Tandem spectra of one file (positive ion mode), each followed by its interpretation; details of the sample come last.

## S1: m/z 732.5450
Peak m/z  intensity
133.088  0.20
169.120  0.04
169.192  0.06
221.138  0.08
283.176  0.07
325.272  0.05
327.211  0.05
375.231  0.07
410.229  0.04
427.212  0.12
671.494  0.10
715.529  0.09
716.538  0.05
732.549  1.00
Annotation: Best ion formula, uncertain: C36H78NO13+. RT = 397 s.
Peak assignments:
- m/z 221.138 C10H21O5+
- m/z 283.176 C12H27O7+
- m/z 325.272 C20H37O3+
- m/z 327.211 C25H27+
- m/z 375.231 C26H31O2+
- m/z 671.494 C34H71O12+
- m/z 732.549 C36H78NO13+ precursor

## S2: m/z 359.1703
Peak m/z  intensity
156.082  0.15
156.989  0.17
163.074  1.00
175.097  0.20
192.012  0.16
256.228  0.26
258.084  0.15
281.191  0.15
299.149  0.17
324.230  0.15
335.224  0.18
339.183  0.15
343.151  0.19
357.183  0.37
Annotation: Mass differences fit C2H4O2 to 299.149. By mass alone: 156.082 C11H10N+. RT = 203 s

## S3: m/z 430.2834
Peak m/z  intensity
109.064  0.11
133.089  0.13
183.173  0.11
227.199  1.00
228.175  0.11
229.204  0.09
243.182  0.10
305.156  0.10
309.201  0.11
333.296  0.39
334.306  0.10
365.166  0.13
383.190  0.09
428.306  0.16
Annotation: Tentatively 2-[2-(2-tridecoxyethoxy)ethoxy]ethyl hydrogen sulfate, CCCCCCCCCCCCCOCCOCCOCCOS(=O)(=O)O or a related isomer (C19H40O7S, [M+NH4]+). This ion alone may not settle the call. RT = 376 s.
Peak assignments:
- m/z 109.064 C7H9O+
- m/z 183.173 C12H23O+
- m/z 227.199 C14H27O2+
- m/z 228.175 C16H22N+

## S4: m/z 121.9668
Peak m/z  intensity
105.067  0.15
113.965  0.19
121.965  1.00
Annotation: Likely inorganic or metal-containing ion. This scan alone may not settle the call. RT = 241 s

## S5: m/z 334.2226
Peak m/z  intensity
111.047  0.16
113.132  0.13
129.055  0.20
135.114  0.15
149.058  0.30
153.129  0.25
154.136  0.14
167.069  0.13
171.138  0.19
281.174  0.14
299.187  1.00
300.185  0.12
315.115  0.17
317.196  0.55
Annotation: Best ion formula, uncertain: C16H32NO6+. This ion alone may not settle the call. RT = 274 s.
Peak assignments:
- m/z 113.132 C8H17+
- m/z 129.055 C6H9O3+
- m/z 167.069 C9H11O3+
- m/z 171.138 C10H19O2+
- m/z 281.174 C16H25O4+
- m/z 299.187 C16H27O5+
- m/z 317.196 C16H29O6+

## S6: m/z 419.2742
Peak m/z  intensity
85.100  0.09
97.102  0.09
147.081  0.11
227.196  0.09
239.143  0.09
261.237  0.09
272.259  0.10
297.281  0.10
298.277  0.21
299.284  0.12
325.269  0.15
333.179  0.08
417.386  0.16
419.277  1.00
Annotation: By mass alone: 97.102 C7H13+, 85.100 C6H13+. RT = 392 s

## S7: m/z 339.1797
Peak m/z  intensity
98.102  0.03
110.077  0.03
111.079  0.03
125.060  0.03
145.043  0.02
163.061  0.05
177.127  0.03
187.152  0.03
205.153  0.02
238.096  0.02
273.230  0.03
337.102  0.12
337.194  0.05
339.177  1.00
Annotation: Best ion formula, uncertain: C16H28NaO6+. This ion alone may not settle the call. RT = 274 s

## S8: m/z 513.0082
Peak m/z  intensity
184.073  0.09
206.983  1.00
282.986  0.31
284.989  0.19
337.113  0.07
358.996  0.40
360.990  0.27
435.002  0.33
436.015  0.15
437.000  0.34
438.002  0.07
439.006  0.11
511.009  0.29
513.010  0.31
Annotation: Mass differences fit C2H2O3 to 439.006. RT = 325 s

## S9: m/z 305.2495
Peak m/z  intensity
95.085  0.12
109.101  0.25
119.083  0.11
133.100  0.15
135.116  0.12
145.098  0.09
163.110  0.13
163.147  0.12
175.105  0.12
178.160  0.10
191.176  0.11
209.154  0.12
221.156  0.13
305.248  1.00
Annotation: Best ion formula, uncertain: C20H33O2+. This scan alone may not settle the call. RT = 479 s

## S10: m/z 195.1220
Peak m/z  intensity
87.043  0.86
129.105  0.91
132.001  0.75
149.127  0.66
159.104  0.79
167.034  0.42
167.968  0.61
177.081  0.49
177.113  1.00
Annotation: Best ion formula, uncertain: C8H19O5+. RT = 117 s

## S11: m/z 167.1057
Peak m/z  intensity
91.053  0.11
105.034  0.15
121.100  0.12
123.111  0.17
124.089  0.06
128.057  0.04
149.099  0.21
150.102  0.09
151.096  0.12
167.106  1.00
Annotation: Ion C10H15O2+, likely [M+H]+ of C10H14O2; structure open. RT = 193 s

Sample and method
Organism or sample type: Homo sapiens
Instrument: maXis
Preparation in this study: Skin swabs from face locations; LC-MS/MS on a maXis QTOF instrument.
Material: facial skin swab
Treatment: Colgate facial cleanser
Time: day 14, 84 hours after use
Dataset: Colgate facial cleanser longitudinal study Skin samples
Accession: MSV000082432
